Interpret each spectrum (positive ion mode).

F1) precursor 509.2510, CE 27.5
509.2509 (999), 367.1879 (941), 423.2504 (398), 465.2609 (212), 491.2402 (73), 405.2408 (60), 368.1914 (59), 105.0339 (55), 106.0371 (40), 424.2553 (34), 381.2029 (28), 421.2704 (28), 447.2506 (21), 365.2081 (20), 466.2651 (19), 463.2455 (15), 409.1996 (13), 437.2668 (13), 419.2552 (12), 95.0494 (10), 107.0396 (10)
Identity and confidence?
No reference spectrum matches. No formula scored well. Losses from the precursor: CO2 to 465.2609, C3H2O3 to 423.2504.

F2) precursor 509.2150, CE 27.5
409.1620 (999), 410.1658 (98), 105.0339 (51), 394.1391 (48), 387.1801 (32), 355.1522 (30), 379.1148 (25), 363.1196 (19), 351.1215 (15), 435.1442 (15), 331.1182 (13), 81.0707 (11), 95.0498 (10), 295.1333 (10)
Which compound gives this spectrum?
Best ion formula, uncertain: C27H34NaO8+. Confidence 0.81.
Peaks: 105.0339: C7H5O+; 409.1620: C22H26NaO6+

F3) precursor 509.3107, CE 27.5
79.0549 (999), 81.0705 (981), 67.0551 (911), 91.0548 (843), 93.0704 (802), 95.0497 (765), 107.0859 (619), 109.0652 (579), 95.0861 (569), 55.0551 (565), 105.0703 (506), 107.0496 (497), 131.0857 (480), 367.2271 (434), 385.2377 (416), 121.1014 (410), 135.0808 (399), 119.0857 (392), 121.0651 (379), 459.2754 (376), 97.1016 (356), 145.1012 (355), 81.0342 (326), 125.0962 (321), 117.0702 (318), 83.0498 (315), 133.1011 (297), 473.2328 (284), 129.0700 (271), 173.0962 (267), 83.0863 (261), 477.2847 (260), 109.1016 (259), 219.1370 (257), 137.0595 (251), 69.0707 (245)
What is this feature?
Best ion formula, uncertain: C28H45O8+. Confidence 0.78.
Peaks: 55.0551: C4H7+; 67.0551: C5H7+; 69.0707: C5H9+; 79.0549: C6H7+; 81.0342: C5H5O+; 81.0705: C6H9+; 83.0498: C5H7O+; 83.0863: C6H11+; 91.0548: C7H7+; 93.0704: C7H9+; 95.0497: C6H7O+; 95.0861: C7H11+; 97.1016: C7H13+; 105.0703: C8H9+; 107.0496: C7H7O+; 107.0859: C8H11+; 109.0652: C7H9O+; 109.1016: C8H13+; 117.0702: C9H9+; 119.0857: C9H11+; 121.0651: C8H9O+; 121.1014: C9H13+; 125.0962: C8H13O+; 129.0700: C10H9+; 131.0857: C10H11+; 133.1011: C10H13+; 135.0808: C9H11O+; 137.0595: C8H9O2+; 145.1012: C11H13+; 173.0962: C12H13O+; 459.2754: C27H39O6+ (loss of CH6O2); 477.2847: C27H41O7+ (loss of CH4O)

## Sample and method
Study organism: Schisandra chinensis
Mass spectrometer: Q Exactive
Title: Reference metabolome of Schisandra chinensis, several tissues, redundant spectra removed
